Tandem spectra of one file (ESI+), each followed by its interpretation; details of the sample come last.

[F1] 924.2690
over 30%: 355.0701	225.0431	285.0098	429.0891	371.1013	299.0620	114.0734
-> Reads as siloxane background ion. Confidence 0.95.

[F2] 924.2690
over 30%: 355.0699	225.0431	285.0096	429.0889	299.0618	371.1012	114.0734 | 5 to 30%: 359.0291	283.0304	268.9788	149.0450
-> Reads as siloxane background ion. Confidence 0.95.

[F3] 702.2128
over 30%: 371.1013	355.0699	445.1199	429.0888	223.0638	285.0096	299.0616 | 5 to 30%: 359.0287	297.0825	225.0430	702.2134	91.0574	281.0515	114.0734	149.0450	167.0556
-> Reads as siloxane background ion. Confidence 0.95.

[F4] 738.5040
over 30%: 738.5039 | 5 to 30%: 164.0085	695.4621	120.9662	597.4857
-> Probably PE 34:2, C39H74NO8P, as [M+Na]+. Confidence 0.88.
Assigned peaks: 738.5039 = C39H74NNaO8P+ precursor | 695.4621 = C37H69NaO8P+ loss of C2H5N | 164.0085 = C2H8NNaO4P+

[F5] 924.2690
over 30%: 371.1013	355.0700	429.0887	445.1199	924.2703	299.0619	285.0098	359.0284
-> Reads as siloxane background ion. Confidence 0.95.

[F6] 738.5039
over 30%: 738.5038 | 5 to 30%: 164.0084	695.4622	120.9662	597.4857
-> Probably PE 34:2, C39H74NO8P, as [M+Na]+. Confidence 0.88.
Assigned peaks: 738.5038 = C39H74NNaO8P+ precursor | 695.4622 = C37H69NaO8P+ loss of C2H5N | 164.0084 = C2H8NNaO4P+

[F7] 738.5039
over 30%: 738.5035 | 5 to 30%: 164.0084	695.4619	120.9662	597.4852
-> Probably PE 34:2, C39H74NO8P, as [M+Na]+. Confidence 0.88.
Assigned peaks: 738.5035 = C39H74NNaO8P+ precursor | 695.4619 = C37H69NaO8P+ loss of C2H5N | 597.4852 = C37H66NaO4+ | 164.0084 = C2H8NNaO4P+

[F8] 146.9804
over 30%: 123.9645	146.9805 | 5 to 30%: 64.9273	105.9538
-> Likely magnesium adduct ion: MgC2H4N2O2Cl+. Confidence 0.69.

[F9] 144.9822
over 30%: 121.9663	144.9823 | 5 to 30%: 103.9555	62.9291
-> Reads as inorganic or metal-containing ion. Confidence 0.80.

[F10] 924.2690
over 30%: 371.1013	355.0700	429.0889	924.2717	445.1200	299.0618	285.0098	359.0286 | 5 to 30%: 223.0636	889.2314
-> Reads as siloxane background ion. Confidence 0.95.

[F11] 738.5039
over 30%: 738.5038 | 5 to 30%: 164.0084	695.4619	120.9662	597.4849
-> Probably PE 34:2, C39H74NO8P, as [M+Na]+. Confidence 0.88.
Assigned peaks: 738.5038 = C39H74NNaO8P+ precursor | 695.4619 = C37H69NaO8P+ loss of C2H5N | 597.4849 = C37H66NaO4+ | 164.0084 = C2H8NNaO4P+

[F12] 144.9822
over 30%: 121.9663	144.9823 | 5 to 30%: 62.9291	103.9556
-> Reads as inorganic or metal-containing ion. Confidence 0.80.

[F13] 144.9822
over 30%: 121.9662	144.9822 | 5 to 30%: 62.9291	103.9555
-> Reads as inorganic or metal-containing ion. Confidence 0.80.

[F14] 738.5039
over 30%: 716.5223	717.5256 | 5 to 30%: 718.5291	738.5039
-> The ion is C39H74NNaO8P+. A better scan would help confirm this. Much of the strong signal is not assigned to this ion.

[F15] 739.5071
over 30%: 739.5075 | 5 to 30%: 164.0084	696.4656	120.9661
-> Best ion formula, uncertain: C39H74NNaO8P+. The selected precursor is its M+1 isotope peak.

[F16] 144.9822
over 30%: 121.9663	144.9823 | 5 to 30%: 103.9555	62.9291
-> Reads as inorganic or metal-containing ion. Confidence 0.80.

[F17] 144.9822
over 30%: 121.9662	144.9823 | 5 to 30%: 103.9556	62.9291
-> Reads as inorganic or metal-containing ion. Confidence 0.80.

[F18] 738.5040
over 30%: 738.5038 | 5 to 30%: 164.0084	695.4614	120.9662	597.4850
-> Probably PE 34:2, C39H74NO8P, as [M+Na]+. Confidence 0.88.
Assigned peaks: 738.5038 = C39H74NNaO8P+ precursor | 695.4614 = C37H69NaO8P+ loss of C2H5N | 597.4850 = C37H66NaO4+ | 164.0084 = C2H8NNaO4P+

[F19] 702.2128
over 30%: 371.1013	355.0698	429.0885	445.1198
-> Reads as siloxane background ion. A better scan would help confirm this. Confidence 0.93.

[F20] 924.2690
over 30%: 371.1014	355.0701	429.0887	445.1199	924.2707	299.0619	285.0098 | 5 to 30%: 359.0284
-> Reads as siloxane background ion. Confidence 0.95.

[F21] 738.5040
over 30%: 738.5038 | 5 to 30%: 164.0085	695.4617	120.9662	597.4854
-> Probably PE 34:2, C39H74NO8P, as [M+Na]+. Confidence 0.88.
Assigned peaks: 738.5038 = C39H74NNaO8P+ precursor | 695.4617 = C37H69NaO8P+ loss of C2H5N | 597.4854 = C37H66NaO4+ | 164.0085 = C2H8NNaO4P+

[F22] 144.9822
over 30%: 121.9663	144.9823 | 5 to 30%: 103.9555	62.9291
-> Reads as inorganic or metal-containing ion. Confidence 0.80.
